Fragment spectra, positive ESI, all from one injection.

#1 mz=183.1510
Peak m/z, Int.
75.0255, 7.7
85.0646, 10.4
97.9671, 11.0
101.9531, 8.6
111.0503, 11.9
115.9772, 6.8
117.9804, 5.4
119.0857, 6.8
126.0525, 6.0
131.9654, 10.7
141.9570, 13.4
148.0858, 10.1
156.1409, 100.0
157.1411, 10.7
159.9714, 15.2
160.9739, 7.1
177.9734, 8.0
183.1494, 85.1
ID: Ion formula probably C10H19N2O+. A better scan would help confirm this. Some main peaks are unassigned, so the spectrum may be mixed. It comes off at 3.0 min.

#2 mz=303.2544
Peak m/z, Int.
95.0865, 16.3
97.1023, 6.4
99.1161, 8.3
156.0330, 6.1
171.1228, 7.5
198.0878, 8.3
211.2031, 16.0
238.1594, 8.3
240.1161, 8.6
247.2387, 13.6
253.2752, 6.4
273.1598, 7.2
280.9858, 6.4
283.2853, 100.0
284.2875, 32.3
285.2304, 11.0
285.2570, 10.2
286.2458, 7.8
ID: Fragments with one fitting formula: 99.1161 C7H15+, 97.1023 C7H13+, 95.0865 C7H11+. It comes off at 5.5 min.

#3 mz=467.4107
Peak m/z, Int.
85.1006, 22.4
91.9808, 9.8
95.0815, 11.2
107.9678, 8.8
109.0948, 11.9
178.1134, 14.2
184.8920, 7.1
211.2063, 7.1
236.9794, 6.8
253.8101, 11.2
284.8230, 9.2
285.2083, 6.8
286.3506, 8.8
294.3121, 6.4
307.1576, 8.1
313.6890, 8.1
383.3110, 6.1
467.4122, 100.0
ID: The ion is C29H55O4+. Another ion of the same compound would help confirm this. It comes off at 8.5 min.

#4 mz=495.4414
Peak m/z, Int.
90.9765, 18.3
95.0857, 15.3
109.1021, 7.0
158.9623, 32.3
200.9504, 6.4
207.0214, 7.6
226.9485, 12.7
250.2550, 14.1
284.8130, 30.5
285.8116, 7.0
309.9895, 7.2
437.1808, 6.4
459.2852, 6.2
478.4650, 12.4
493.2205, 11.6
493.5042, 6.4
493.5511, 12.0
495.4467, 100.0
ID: Fragments with one fitting formula: 109.1021 C8H13+, 95.0857 C7H11+. It comes off at 8.9 min.

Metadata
Species: Homo sapiens
Acquired on: impact
Sample: extract: ethanol-water (9:1); method: C18 reverse phase, ESI positive, Maxis Impact HD; time: day 2; clinical group: healthy; material: feces
Data set: Malawi Legume Study
Tags: Stool, metabolomics
